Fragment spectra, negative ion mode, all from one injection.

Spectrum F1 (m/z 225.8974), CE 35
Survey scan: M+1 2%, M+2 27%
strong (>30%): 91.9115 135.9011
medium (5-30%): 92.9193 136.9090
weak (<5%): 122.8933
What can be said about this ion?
Likely inorganic or metal-containing ion. Confidence 0.80. Retention time: 207 s.

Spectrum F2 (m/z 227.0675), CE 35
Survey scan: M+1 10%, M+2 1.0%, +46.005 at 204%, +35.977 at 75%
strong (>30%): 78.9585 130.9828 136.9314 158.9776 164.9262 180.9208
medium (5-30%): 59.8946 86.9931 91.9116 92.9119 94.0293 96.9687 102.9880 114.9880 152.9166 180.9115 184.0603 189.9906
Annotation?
Precursor loses HNCO to 184.0603. Composition C9H11N2O5-; not identified further. Some main peaks are unassigned, so the spectrum may be mixed. Retention time: 210 s.

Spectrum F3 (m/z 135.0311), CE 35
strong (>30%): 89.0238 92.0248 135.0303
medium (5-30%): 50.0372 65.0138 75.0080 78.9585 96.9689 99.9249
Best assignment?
Precursor loses HNCO to 92.0248. Composition C5H3N4O-; not identified further. The spectrum may be mixed. Retention time: 209 s.

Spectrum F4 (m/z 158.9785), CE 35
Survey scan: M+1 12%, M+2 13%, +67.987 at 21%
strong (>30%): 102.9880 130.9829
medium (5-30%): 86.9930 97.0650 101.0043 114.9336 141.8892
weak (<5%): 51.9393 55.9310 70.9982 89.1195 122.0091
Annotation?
Likely magnesium adduct ion: MgC3H3O6-. Confidence 0.86. Retention time: 207 s.

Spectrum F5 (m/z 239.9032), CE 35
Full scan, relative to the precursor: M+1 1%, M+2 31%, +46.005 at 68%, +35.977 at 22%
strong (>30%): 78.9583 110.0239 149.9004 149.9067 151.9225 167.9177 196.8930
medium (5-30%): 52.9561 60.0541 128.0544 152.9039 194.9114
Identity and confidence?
Likely inorganic or metal-containing ion. Confidence 0.80. Retention time: 210 s.

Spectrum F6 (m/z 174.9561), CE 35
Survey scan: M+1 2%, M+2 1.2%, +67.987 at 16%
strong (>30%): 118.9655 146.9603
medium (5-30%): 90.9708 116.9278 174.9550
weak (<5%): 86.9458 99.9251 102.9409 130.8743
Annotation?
Likely calcium adduct ion: CaC3H3O6-. Confidence 0.89. Retention time: 207 s.

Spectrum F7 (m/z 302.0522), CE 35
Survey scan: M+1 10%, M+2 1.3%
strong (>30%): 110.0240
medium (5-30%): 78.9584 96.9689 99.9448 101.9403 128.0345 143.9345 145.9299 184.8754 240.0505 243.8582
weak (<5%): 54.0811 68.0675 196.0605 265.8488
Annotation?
Ion formula probably C11H12NO9-. A better scan would help confirm this. Confidence 0.84. Retention time: 206 s.

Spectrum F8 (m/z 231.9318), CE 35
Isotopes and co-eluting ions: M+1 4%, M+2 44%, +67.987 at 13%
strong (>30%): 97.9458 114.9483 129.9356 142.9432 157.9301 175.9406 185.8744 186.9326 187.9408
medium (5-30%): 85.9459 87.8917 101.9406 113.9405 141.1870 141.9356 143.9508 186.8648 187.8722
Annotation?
Likely inorganic or metal-containing ion. Confidence 0.80. Retention time: 212 s.

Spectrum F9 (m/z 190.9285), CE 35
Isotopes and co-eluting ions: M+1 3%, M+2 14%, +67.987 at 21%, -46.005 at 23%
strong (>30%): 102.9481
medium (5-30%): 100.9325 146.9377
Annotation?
Likely inorganic or metal-containing ion. Confidence 0.80. Retention time: 209 s.

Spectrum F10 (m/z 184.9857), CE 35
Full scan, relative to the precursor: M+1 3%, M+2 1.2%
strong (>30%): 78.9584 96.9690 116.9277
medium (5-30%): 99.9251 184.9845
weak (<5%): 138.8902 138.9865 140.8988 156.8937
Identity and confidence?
Ion C3H6O7P-, likely [M-H]- of C3H7O7P; structure open. Confidence 0.99. Retention time: 210 s.
Structure candidates for C3H7O7P [M-H]-, most likely first: 2-phosphoglyceric acid, O=C(O)C(CO)OP(=O)(O)O 0.34; 3-phosphoglyceric acid, O=C(O)C(O)COP(=O)(O)O 0.30; phosphono 2,3-dihydroxypropanoate, O=C(OP(=O)(O)O)C(O)CO 0.04; something else 0.32

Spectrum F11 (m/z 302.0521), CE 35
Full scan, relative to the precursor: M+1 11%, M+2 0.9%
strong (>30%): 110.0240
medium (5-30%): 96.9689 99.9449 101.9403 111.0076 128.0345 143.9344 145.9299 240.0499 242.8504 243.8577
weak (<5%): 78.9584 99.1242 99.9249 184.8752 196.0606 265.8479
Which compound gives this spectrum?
Ion formula probably C11H12NO9-. A better scan would help confirm this. Confidence 0.69. Retention time: 212 s.

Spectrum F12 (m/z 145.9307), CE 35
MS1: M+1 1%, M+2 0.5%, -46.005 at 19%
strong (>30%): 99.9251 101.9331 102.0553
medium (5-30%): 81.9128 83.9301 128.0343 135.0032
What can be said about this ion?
Likely inorganic or metal-containing ion. Confidence 0.80. Retention time: 206 s.

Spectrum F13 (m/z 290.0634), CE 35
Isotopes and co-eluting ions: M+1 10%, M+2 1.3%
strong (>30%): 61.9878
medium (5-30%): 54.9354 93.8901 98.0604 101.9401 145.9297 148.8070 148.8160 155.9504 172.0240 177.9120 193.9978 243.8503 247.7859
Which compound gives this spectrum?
Likely inorganic or metal-containing ion. Confidence 0.65. Retention time: 210 s.

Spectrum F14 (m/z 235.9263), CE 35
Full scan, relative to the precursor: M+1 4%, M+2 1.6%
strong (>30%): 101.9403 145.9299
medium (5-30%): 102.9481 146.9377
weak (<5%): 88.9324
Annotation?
Likely inorganic or metal-containing ion. Confidence 0.80. Retention time: 211 s.

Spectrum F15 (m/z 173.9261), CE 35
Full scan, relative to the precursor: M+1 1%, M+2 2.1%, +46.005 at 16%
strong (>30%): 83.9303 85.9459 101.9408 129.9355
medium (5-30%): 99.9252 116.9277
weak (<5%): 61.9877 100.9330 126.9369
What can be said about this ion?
Likely inorganic or metal-containing ion. Confidence 0.80. Retention time: 212 s.

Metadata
Source: Homo sapiens
Mass spectrometer: Thermo Fusion Tribrid Orbitrap
Treatment: none (non-IBD control)
Clinical group: non-IBD control
Material: colon biopsy
Sample: factor: Control; sample source: Biopsy; chromatography: Reversed phase; ACQUITY UPLC CSH C18 (100 x 1 mm, 1.7 um)
Study: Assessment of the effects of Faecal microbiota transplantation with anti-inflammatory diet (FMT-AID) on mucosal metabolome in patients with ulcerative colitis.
